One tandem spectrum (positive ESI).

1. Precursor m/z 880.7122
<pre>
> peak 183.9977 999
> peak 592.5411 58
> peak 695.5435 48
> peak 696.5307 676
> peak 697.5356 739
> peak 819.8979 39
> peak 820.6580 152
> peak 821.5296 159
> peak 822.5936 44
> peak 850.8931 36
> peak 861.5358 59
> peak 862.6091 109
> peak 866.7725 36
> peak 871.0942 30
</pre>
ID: Composition C52H99NO7P+; not identified further. A better scan would help confirm this. Retention 24.3 min.

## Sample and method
Organism: Homo sapiens
Instrument: LTQ Velos ETD
Run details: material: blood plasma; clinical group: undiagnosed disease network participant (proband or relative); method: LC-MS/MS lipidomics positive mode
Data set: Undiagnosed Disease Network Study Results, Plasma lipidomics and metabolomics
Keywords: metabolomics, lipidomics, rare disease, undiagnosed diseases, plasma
